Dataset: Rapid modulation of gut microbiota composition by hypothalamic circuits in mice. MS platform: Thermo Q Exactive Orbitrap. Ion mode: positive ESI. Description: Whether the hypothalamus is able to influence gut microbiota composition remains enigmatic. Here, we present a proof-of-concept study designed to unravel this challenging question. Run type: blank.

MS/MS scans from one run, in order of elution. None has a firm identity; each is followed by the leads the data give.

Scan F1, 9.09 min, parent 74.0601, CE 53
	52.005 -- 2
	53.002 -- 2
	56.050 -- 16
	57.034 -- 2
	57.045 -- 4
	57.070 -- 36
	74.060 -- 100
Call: Ion C3H8NO+, likely [M+H]+ of C3H7NO; structure open. The spectrum may be mixed.

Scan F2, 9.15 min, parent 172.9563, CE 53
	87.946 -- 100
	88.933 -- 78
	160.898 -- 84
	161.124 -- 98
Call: Likely inorganic or metal-containing ion.

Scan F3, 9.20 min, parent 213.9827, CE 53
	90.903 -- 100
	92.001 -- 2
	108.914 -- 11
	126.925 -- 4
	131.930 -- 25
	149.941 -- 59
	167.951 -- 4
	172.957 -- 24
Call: Likely inorganic or metal-containing ion.

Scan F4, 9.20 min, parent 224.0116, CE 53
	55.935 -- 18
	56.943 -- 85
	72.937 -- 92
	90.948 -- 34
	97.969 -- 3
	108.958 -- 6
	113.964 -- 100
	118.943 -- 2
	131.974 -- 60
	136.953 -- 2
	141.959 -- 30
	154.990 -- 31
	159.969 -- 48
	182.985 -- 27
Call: Likely inorganic or metal-containing ion.

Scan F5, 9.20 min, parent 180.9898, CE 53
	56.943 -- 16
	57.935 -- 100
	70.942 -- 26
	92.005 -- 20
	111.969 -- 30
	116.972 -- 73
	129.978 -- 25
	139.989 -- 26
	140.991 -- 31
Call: Likely inorganic or metal-containing ion.

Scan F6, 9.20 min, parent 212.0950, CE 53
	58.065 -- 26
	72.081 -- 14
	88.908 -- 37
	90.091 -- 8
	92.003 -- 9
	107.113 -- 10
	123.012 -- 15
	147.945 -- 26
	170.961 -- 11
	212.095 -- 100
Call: Ion formula C7H18NO4S+; adduct and structure open.

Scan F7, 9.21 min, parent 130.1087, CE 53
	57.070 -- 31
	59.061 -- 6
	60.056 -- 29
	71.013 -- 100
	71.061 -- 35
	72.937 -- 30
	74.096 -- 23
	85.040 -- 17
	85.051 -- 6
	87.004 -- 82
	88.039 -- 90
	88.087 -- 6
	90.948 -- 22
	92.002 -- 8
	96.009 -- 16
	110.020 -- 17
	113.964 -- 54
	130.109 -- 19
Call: Ion C4H12N5+, likely [M+H]+ of C4H11N5; structure open. Some main peaks are unassigned, so the spectrum may be mixed. The spectrum may be mixed.

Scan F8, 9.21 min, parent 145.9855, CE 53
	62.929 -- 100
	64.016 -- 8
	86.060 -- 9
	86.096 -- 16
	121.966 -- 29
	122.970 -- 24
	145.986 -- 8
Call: Likely inorganic or metal-containing ion.

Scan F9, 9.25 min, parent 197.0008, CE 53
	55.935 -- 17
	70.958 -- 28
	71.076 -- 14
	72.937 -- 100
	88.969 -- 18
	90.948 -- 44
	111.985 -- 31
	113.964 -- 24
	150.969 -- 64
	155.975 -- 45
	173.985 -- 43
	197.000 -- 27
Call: Likely inorganic or metal-containing ion.

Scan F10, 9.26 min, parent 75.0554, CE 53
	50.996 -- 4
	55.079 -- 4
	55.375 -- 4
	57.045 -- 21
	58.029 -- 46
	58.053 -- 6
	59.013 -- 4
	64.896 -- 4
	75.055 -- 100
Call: Ion C2H7N2O+, likely [M+H]+ of C2H6N2O; structure open.
Assigned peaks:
75.055 C2H7N2O+ (precursor)
58.029 C2H4NO+ (loss of NH3)
57.045 C2H5N2+ (loss of H2O)

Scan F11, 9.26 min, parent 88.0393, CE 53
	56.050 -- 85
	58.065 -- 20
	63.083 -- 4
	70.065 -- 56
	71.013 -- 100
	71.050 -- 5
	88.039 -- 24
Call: Ion formula C3H6NO2+; adduct and structure open. The spectrum may be mixed.

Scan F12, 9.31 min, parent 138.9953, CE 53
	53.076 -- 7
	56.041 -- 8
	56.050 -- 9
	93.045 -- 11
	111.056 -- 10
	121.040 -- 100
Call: No annotation.

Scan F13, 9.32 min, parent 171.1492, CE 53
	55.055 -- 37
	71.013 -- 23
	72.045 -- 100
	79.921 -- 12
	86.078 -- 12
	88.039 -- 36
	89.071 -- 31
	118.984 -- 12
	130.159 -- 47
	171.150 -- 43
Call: Ion formula probably C9H19N2O+.
Chance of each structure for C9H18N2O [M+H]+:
3-Cyclohexyl-1,1-dimethylurea, CN(C)C(=O)NC1CCCCC1 (16%)
none of these (84%)
Assigned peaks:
171.150 C9H19N2O+ (precursor)
89.071 C3H9N2O+ (loss of C6H10)
72.045 C3H6NO+ (loss of C6H13N)
55.055 C4H7+

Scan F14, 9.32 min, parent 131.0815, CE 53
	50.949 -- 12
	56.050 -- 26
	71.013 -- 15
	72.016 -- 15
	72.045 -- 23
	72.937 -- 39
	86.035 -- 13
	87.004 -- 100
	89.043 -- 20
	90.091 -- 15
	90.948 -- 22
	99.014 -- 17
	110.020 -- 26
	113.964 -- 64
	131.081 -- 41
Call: Ion formula C5H11N2O2+; adduct and structure open. A better scan would help confirm this. Some main peaks are unassigned, so the spectrum may be mixed.

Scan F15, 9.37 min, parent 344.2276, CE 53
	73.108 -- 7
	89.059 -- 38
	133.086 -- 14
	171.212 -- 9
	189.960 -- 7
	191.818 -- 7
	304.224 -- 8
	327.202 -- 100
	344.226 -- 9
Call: Likely heptaethylene glycol, OCCOCCOCCOCCOCCOCCOCCO or a close isomer (C14H30O8, [M+NH4]+). Class: Organooxygen compounds.
Chance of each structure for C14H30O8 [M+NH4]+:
heptaethylene glycol, OCCOCCOCCOCCOCCOCCOCCO (45%)
none of these (55%)
Assigned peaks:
344.226 C14H34NO8+ (precursor)
327.202 C14H31O8+ (loss of NH3)
133.086 C6H13O3+
89.059 C4H9O2+
